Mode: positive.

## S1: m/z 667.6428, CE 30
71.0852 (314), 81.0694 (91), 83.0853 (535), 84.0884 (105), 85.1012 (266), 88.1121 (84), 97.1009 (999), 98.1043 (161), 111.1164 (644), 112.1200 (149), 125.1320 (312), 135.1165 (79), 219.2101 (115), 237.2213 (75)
C42H84NO4+; most likely C42H80O4 as [M+NH4]+. No structure assigned. What was isolated is the M+1 isotope of that ion. tR 20.0 min.

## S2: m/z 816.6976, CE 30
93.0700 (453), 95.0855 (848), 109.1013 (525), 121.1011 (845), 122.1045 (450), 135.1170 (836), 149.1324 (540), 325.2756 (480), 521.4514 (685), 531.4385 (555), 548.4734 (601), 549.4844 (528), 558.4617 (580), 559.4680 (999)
Fragments with one fitting formula: 149.1324 C11H17+, 121.1011 C9H13+, 109.1013 C8H13+, 95.0855 C7H11+, 93.0700 C7H9+. tR 20.0 min.

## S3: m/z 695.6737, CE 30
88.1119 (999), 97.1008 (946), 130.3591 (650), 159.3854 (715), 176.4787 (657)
Ion formula probably C44H88NO4+. What was isolated is the M+1 isotope of that ion. tR 20.0 min.

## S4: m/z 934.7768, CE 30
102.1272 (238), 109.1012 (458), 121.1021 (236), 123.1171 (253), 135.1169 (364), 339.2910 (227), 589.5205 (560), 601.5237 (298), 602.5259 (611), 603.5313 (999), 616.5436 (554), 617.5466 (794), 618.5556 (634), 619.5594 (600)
Ion formula probably C60H102NO6+. What was isolated is the M+2 isotope of that ion. The spectrum may be mixed. tR 20.1 min.

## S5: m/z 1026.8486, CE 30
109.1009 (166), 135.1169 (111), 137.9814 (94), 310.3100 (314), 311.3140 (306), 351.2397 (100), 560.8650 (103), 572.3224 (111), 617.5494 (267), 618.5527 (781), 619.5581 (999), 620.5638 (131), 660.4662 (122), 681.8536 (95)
Fragments with one fitting formula: 135.1169 C10H15+, 109.1009 C8H13+. tR 20.1 min.

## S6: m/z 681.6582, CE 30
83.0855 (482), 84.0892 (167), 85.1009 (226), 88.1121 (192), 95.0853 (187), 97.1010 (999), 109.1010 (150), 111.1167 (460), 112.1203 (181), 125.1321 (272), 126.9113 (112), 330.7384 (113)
C43H86NO4+; most likely C43H82O4 as [M+NH4]+. No structure assigned. What was isolated is the M+1 isotope of that ion. tR 20.2 min.

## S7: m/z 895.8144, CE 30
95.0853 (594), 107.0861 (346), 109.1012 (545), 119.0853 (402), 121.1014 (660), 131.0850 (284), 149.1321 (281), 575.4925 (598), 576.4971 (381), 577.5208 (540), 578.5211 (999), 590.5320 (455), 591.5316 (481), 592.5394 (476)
Fragments with one fitting formula: 149.1321 C11H17+, 131.0850 C10H11+, 121.1014 C9H13+, 119.0853 C9H11+, 109.1012 C8H13+, 95.0853 C7H11+. The spectrum may be mixed. tR 20.2 min.

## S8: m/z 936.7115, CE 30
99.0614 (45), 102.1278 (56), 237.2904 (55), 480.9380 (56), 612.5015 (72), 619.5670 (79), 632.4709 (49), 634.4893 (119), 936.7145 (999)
Ion formula probably C60H96NaO6+. What was isolated is the M+1 isotope of that ion. The spectrum may be mixed. tR 20.2 min.

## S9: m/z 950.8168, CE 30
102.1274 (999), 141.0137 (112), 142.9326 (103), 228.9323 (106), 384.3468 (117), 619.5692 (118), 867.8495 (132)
Ion formula probably C61H108NO6+. tR 20.2 min.
Peaks: 102.1274 C6H16N+ | 384.3468 C23H46NO3+ | 619.5692 C43H73NO+•

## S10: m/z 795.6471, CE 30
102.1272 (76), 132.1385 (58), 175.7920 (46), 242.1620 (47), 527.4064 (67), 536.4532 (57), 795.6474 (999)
Ion formula probably C49H88NaO6+. A better scan would help confirm this. The spectrum may be mixed. tR 20.3 min.

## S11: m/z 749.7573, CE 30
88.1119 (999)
Ion formula probably C49H98NO3+. What was isolated is the M+1 isotope of that ion. tR 20.3 min.

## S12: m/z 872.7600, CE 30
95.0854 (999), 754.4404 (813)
Ion formula probably C55H100NO6+. tR 20.3 min.

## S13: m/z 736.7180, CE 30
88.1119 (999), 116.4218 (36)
Ion formula probably C47H94NO4+. A better scan would help confirm this. tR 20.3 min.

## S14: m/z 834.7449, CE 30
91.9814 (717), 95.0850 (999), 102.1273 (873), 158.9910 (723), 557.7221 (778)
Ion formula probably C52H98NO6+. What was isolated is the M+2 isotope of that ion. tR 20.4 min.

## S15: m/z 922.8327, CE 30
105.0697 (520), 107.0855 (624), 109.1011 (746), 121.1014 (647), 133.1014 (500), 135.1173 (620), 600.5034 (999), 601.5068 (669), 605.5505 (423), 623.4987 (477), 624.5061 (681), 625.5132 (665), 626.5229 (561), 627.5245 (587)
Fragments with one fitting formula: 121.1014 C9H13+, 109.1011 C8H13+, 107.0855 C8H11+, 105.0697 C8H9+. The spectrum may be mixed. tR 20.4 min.

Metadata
Sample origin: Caenorhabditis elegans
Acquired on: Thermo Orbitrap ID-X Tribrid
This injection: method: positive mode lipidomics, C18; time: day 1 adult; genotype: wild type; material: whole worms (day 1 adults); medium: NGM plates with OP50, 51 mM NaCl; sample source: C.Elegans tissue
Dataset: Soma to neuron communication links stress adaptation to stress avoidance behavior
